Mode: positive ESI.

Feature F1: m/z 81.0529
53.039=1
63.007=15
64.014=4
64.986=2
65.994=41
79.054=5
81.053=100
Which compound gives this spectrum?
Tentative composition C5H6N+. What was isolated is the M+1 isotope of that ion. Eluted at 546 s.

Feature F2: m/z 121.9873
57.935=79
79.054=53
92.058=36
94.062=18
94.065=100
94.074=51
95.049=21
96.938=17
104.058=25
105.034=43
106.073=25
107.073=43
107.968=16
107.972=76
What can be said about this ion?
No annotation. Eluted at 538 s.

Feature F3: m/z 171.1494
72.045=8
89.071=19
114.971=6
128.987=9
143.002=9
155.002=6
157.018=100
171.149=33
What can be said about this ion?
Tentative composition C9H19N2O+. Much of the strong signal is not assigned to this ion. Eluted at 545 s.

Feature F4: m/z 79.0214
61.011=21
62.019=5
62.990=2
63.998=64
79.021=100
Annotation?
Best structure, with high confidence: Dimethyl sulfoxide, C[S+](C)[O-] (C2H6OS, [M+H]+). Eluted at 552 s.
Candidates for C2H6OS [M+H]+, with the chance of each: Dimethyl sulfoxide, C[S+](C)[O-], p=0.90 | other, p=0.10
Fragment ions: 61.011 C2H5S+ (loss of H2O) | 79.021 C2H7OS+ precursor

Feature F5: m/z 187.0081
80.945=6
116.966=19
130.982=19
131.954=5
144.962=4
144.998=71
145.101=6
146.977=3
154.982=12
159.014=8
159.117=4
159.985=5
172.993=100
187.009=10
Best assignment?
Losses from the precursor: CH4O to 154.982, C2H2O to 144.998. Eluted at 543 s.

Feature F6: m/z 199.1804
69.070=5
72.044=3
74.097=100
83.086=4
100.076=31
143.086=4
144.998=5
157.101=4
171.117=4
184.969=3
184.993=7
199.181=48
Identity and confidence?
[M+H]+ of C11H22N2O; a weak lead is 3-cyclohexyl-1,1-diethylurea, CCN(CC)C(=O)NC1CCCCC1 or something close to it. Class: Organic carbonic acids and derivatives. Eluted at 555 s.
Candidates for C11H22N2O [M+H]+, with the chance of each: 3-cyclohexyl-1,1-diethylurea, CCN(CC)C(=O)NC1CCCCC1, p=0.28 | other, p=0.72
Fragment ions: 69.070 C5H9+ | 74.097 C4H12N+ | 83.086 C6H11+ | 100.076 C5H10NO+ (loss of C6H13N) | 199.181 C11H23N2O+ precursor

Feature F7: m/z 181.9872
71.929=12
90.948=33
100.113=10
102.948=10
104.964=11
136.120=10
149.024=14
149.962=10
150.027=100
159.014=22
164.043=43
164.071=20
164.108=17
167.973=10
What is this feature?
Likely iron adduct ion: FeC3H10O5+. A better scan would help confirm this. Eluted at 558 s.

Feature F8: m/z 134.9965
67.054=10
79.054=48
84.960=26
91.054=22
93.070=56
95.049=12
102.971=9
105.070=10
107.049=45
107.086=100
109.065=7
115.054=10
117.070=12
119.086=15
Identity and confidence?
Not annotated. Eluted at 552 s.

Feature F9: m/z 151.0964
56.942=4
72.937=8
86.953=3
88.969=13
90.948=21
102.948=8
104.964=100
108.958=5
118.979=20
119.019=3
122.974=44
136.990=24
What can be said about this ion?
Ion C6H15O4+, likely [M+H]+ of C6H14O4; structure open. Much of the strong signal is not assigned to this ion. Eluted at 559 s.

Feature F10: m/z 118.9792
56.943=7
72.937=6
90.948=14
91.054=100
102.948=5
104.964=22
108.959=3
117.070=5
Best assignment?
Losses from the precursor: C2H4 to 90.948. Eluted at 552 s.

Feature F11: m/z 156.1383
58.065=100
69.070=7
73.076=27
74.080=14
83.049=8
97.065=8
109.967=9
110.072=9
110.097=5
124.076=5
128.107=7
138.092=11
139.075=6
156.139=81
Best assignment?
Ion C9H18NO+, likely [M+H]+ of C9H17NO; structure open. Eluted at 548 s.
Candidates for C9H17NO [M+H]+, with the chance of each: Triacetonamine, CC1(C)CC(=O)CC(C)(C)N1, p=0.33 | other, p=0.67
Fragment ions: 58.065 C3H8N+ (loss of C6H10O) | 69.070 C5H9+ (loss of C4H9NO) | 83.049 C5H7O+ (loss of C4H11N) | 97.065 C6H9O+ (loss of C3H9N) | 110.097 C7H12N+ (loss of C2H6O) | 128.107 C7H14NO+ (loss of C2H4) | 156.139 C9H18NO+ precursor

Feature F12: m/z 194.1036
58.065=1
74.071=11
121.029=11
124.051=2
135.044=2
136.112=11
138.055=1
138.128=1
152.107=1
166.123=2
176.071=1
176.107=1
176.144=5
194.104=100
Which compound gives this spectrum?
Tentative composition C8H12N5O+. This spectrum alone may not be enough to confirm it. Eluted at 560 s.

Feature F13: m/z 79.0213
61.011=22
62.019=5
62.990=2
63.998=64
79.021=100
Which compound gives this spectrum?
Best structure, with high confidence: Dimethyl sulfoxide, C[S+](C)[O-] (C2H6OS, [M+H]+). Eluted at 541 s.
Candidates for C2H6OS [M+H]+, with the chance of each: Dimethyl sulfoxide, C[S+](C)[O-], p=0.90 | other, p=0.10
Fragment ions: 61.011 C2H5S+ (loss of H2O) | 79.021 C2H7OS+ precursor

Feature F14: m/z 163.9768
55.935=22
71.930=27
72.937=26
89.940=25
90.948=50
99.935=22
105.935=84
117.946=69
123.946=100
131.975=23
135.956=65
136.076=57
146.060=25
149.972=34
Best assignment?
Reads as inorganic or metal-containing ion. Eluted at 548 s.

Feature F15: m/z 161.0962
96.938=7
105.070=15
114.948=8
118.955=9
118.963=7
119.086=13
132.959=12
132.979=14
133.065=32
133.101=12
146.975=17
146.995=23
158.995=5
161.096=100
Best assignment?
Tentative composition C11H13O+. Eluted at 551 s.

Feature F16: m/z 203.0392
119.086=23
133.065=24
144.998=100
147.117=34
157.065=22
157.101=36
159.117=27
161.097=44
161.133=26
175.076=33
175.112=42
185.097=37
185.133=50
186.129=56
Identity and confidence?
Unassigned. Eluted at 557 s.

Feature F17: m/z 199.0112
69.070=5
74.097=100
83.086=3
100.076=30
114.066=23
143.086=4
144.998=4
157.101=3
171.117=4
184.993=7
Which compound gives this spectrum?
Unknown. Eluted at 539 s.

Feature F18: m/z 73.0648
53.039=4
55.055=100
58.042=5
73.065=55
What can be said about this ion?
Ion C4H9O+, likely [M+H]+ of C4H8O; structure open. Class: Organooxygen compounds. Eluted at 557 s.
Candidates for C4H8O [M+H]+, with the chance of each: Butanone, CCC(C)=O, p=0.47 | 2-methylpropanal, CC(C)C=O, p=0.11 | other, p=0.42
Fragment ions: 55.055 C4H7+ (loss of H2O) | 73.065 C4H9O+ precursor

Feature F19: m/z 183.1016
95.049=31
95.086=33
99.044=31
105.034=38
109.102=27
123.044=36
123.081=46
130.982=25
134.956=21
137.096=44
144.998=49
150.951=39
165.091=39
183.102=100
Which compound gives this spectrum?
Ion C10H15O3+, likely [M+H]+ of C10H14O3; structure open. Eluted at 544 s.
Fragment ions: 95.049 C6H7O+ (loss of C4H8O2) | 95.086 C7H11+ (loss of C3H4O3) | 99.044 C5H7O2+ (loss of C5H8O) | 105.034 C7H5O+ (loss of C3H10O2) | 109.102 C8H13+ (loss of C2H2O3) | 123.044 C7H7O2+ (loss of C3H8O) | 123.081 C8H11O+ (loss of C2H4O2) | 137.096 C9H13O+ (loss of CH2O2) | 165.091 C10H13O2+ (loss of H2O) | 183.102 C10H15O3+ precursor

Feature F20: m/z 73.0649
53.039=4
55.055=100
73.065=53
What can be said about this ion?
Ion C4H9O+, likely [M+H]+ of C4H8O; structure open. Class: Organooxygen compounds. Eluted at 547 s.
Candidates for C4H8O [M+H]+, with the chance of each: Butanone, CCC(C)=O, p=0.47 | 2-methylpropanal, CC(C)C=O, p=0.11 | other, p=0.42
Fragment ions: 55.055 C4H7+ (loss of H2O) | 73.065 C4H9O+ precursor

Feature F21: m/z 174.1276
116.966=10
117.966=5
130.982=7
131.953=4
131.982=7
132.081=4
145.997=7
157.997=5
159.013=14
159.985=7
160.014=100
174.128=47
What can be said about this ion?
Tentative composition C12H16N+. This spectrum alone may not be enough to confirm it. Much of the strong signal is not assigned to this ion. Eluted at 557 s.

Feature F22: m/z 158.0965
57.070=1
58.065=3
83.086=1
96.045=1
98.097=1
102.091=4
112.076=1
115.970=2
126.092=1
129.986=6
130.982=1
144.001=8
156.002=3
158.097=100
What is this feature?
Tentative composition C11H12N+. Another ion of the same compound would help confirm this. Eluted at 558 s.

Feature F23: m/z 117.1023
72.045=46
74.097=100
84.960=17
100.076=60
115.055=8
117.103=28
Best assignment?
Likely 1,1-diethylurea, CCN(CC)C(N)=O (C5H12N2O, [M+H]+). Class: Organic carbonic acids and derivatives. Eluted at 550 s.
Candidates for C5H12N2O [M+H]+, with the chance of each: 1,1-diethylurea, CCN(CC)C(N)=O, p=0.74 | other, p=0.26
Fragment ions: 72.045 C3H6NO+ (loss of C2H7N) | 74.097 C4H12N+ (loss of HNCO) | 100.076 C5H10NO+ (loss of NH3) | 117.103 C5H13N2O+ precursor

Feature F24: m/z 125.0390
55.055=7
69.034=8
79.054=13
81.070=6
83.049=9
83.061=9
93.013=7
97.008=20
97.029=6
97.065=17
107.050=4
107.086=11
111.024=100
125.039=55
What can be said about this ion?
Losses from the precursor: C2H4 to 97.008. Eluted at 543 s.

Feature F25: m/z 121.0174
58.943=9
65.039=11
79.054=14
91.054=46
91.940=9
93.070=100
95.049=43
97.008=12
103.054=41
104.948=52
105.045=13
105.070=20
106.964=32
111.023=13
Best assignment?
No annotation. Eluted at 550 s.

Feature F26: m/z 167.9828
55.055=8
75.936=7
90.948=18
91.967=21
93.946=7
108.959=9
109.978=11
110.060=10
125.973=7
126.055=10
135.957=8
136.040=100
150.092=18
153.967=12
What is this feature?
No confident match or formula. Eluted at 541 s.

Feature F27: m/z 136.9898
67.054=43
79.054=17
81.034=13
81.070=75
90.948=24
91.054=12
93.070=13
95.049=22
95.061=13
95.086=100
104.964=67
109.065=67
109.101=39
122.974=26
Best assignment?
Losses from the precursor: CH4O to 104.964, C2H6O to 90.948. Eluted at 550 s.

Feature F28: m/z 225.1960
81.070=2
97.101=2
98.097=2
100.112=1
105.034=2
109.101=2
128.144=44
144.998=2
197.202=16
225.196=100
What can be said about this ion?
Tentative composition C13H25N2O+. Eluted at 546 s.
Fragment ions: 81.070 C6H9+ | 98.097 C6H12N+ | 105.034 C7H5O+ | 128.144 C8H18N+ (loss of C5H7NO) | 197.202 C12H25N2+ (loss of CO) | 225.196 C13H25N2O+ precursor

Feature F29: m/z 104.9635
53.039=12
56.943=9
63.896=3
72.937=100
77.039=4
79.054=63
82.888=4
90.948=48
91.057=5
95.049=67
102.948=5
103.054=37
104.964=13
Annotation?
Likely iron adduct ion: FeCH5O2+. Eluted at 551 s.

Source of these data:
MS platform: Q Exactive HF
Study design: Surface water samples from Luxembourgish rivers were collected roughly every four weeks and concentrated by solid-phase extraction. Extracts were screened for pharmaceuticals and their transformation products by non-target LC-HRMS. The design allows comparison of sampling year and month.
Method: LC-HRMS Q Exactive HF, positive mode
Extract: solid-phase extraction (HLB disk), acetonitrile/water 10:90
Material: river surface water
Setting: river, Luxembourg monitoring
Study: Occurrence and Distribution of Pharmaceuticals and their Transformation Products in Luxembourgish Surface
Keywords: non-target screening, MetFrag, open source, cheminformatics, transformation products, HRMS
